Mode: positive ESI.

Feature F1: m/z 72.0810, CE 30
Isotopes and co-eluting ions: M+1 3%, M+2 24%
dominant, 25-100% at m/z 72.0810 [C4H10N+ (precursor)].
intermediate, 5-25% at m/z 55.0547 [C4H7+ loss of NH3] 57.0577.
minor, 0-5% at m/z 53.0391 56.0498.
-> Ion formula C4H10N+; adduct and structure open. Observed at 8.2 min.

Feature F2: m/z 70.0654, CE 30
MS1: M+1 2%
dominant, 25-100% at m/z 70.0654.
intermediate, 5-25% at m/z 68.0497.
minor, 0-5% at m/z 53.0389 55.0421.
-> Ion formula C4H8N+; adduct and structure open. Observed at 8.2 min.

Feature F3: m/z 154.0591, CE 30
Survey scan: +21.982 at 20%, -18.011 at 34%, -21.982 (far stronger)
dominant, 25-100% at m/z 136.0486 [C4H7N3NaO+ loss of H2O].
intermediate, 5-25% at m/z 154.0593 [C4H9N3NaO2+ (precursor)].
minor, 0-5% at m/z 111.0918.
-> [M+Na]+ of C4H9N3O2, probably Creatine, CN(CC(=O)O)C(=N)N. Likely class: Carboxylic acids and derivatives. Observed at 8.2 min.
Chance of each structure for C4H9N3O2 [M+Na]+: Creatine, CN(CC(=O)O)C(=N)N, p=74%; 2-carbamimidamidopropanoic acid, CC(NC(=N)N)C(=O)O, p=5%; none of these, p=21%

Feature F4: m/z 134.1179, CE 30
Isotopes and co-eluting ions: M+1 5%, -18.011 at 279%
dominant, 25-100% at m/z 72.0809 [C4H10N+ loss of C2H6O2].
intermediate, 5-25% at m/z 92.0595 92.0677 93.0742.
minor, 0-5% at m/z 61.9864.
-> C6H16NO2+; most likely C6H15NO2 as [M+H]+. No structure assigned. Observed at 8.2 min.

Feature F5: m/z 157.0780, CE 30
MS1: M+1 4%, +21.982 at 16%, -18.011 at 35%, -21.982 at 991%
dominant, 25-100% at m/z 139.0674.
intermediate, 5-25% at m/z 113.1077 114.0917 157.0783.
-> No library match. Formula: undetermined. Precursor loses H2O to 139.0674. Observed at 8.2 min.

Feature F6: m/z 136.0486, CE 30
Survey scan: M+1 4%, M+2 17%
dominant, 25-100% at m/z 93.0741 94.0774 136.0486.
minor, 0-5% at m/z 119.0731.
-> Ion formula probably C4H7N3NaO+. This ion alone may not settle the call. Much of the strong signal is not assigned to this ion. Observed at 8.2 min.

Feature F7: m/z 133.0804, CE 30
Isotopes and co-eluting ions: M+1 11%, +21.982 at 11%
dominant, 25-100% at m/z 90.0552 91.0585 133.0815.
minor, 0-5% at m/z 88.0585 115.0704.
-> Ion formula C4H10N3O2+; adduct and structure open. What was isolated is the M+1 isotope of that ion. Observed at 8.2 min.

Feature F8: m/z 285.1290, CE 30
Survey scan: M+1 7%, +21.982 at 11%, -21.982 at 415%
dominant, 25-100% at m/z 136.0485 [C4H7N3NaO+ loss of C4H11N3O3] 154.0591 [C4H9N3NaO2+ loss of C4H9N3O2].
-> [2M+Na]+ of C4H9N3O2; best candidate, uncertain: Creatine, CN(CC(=O)O)C(=N)N. Likely class: Carboxylic acids and derivatives. This ion alone may not settle the call. Observed at 8.2 min.

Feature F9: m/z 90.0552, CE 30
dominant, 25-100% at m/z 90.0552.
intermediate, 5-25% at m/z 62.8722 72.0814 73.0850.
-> Ion formula C3H8NO2+; adduct and structure open. May be an in-source fragment. Observed at 8.2 min.

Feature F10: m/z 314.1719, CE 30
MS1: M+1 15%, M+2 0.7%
dominant, 25-100% at m/z 70.0653 [C4H8N+] 217.1189 [C9H17N2O4+ loss of C5H7NO] 314.1718 [C14H24N3O5+ (precursor)].
intermediate, 5-25% at m/z 98.0603 [C5H8NO+] 126.0553 [C6H8NO2+ loss of C8H16N2O3] 195.1134 [C10H15N2O2+ loss of C4H9NO3].
minor, 0-5% at m/z 167.1184 199.1084 296.1604.
-> Tentatively Pro-Pro-Thr, CC(O)C(NC(=O)C1CCCN1C(=O)C1CCCN1)C(=O)O or a related isomer (C14H23N3O5, [M+H]+). Likely class: Polypeptides. Observed at 8.2 min.
Chance of each structure for C14H23N3O5 [M+H]+: Pro-Pro-Thr, CC(O)C(NC(=O)C1CCCN1C(=O)C1CCCN1)C(=O)O, p=68%; none of these, p=32%

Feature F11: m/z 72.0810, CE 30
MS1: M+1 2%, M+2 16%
dominant, 25-100% at m/z 72.0810 [C4H10N+ (precursor)].
intermediate, 5-25% at m/z 55.0546 [C4H7+ loss of NH3] 57.0577.
minor, 0-5% at m/z 53.0390.
-> Ion formula C4H10N+; adduct and structure open. Observed at 8.2 min.

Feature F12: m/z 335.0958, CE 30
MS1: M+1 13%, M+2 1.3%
dominant, 25-100% at m/z 335.0956 [C11H20NaO10+ (precursor)].
intermediate, 5-25% at m/z 317.0851 [C11H18NaO9+ loss of H2O].
minor, 0-5% at m/z 185.0423 [C6H10NaO5+ loss of C5H10O5] 203.0532 [C6H12NaO6+ loss of C5H8O4] 245.0638 [C8H14NaO7+ loss of C3H6O3].
-> Ion formula probably C11H20NaO10+. Observed at 8.2 min.
Chance of each structure for C11H20O10 [M+Na]+: Galactose-beta-1,4-xylose, OCC1OC(OC2COC(O)C(O)C2O)C(O)C(O)C1O, p=12%; Arabino-galactose, OCC1OC(O)C(O)C(OC2OCC(O)C(O)C2O)C1O, p=3%; 2-O-b-Galactopyranosyl-xylose, OCC1OC(OC2C(O)OCC(O)C2O)C(O)C(O)C1O, p=3%; none of these, p=82%

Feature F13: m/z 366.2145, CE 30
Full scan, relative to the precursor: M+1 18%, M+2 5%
dominant, 25-100% at m/z 110.0716 [C5H8N3+] 223.1560 [C11H19N4O+ loss of C6H9NO3] 251.1510 [C12H19N4O2+ loss of C5H9NO2].
intermediate, 5-25% at m/z 70.0653 [C4H8N+] 86.0966 [C5H12N+] 116.0708 [C5H10NO2+] 138.0664 [C6H8N3O+] 178.1342 [C10H16N3+ loss of C7H12N2O4] 206.1297 [C11H16N3O+ loss of C6H12N2O3] 229.1549 [C11H21N2O3+ loss of C6H7N3O] 235.1194 [C11H15N4O2+ loss of C6H13NO2] 330.1933 [C17H24N5O2+ loss of 2 H2O] 348.2035 [C17H26N5O3+ loss of H2O] 366.2159 [C17H28N5O4+ (precursor)].
minor, 0-5% at m/z 251.1210.
-> C17H28N5O4+; most likely C17H27N5O4 as [M+H]+. No structure assigned. Observed at 8.2 min.
Chance of each structure for C17H27N5O4 [M+H]+: CCC(C)C(NC(=O)C(N)Cc1cnc[nH]1)C(=O)N1CCCC1C(=O)O, p=17%; CC(C)CC(NC(=O)C(N)Cc1cnc[nH]1)C(=O)N1CCCC1C(=O)O, p=16%; none of these, p=67%

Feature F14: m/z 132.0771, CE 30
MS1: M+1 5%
dominant, 25-100% at m/z 90.0552 [C3H8NO2+ loss of CH2N2] 132.0771 [C4H10N3O2+ (precursor)].
minor, 0-5% at m/z 87.0552.
-> [M+H]+ of C4H9N3O2, probably Creatine, CN(CC(=O)O)C(=N)N. Likely class: Carboxylic acids and derivatives. Observed at 8.2 min.
Chance of each structure for C4H9N3O2 [M+H]+: Creatine, CN(CC(=O)O)C(=N)N, p=85%; none of these, p=15%

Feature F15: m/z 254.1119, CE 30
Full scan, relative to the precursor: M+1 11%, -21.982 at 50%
dominant, 25-100% at m/z 155.0431 [C4H8N2NaO3+ loss of C5H9NO] 254.1119 [C9H17N3NaO4+ (precursor)].
minor, 0-5% at m/z 138.0164 237.0854.
-> Tentatively H-Val-Asn-OH, CC(C)C(N)C(=O)NC(CC(N)=O)C(=O)O or a related isomer (C9H17N3O4, [M+Na]+). Likely class: Carboxylic acids and derivatives. Observed at 8.2 min.
Chance of each structure for C9H17N3O4 [M+Na]+: H-Val-Asn-OH, CC(C)C(N)C(=O)NC(CC(N)=O)C(=O)O, p=62%; none of these, p=38%

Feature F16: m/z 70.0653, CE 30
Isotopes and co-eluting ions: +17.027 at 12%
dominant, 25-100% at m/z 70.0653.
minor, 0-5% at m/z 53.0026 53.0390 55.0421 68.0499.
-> Ion formula C4H8N+; adduct and structure open. Observed at 8.3 min.

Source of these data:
Source: Homo sapiens
Mass spectrometer: Thermo Q Exactive Plus Orbitrap
Sample: time: time point 18; method: HILIC, positive mode; material: jejunum lumen supernatant; factor: Time point 18
Data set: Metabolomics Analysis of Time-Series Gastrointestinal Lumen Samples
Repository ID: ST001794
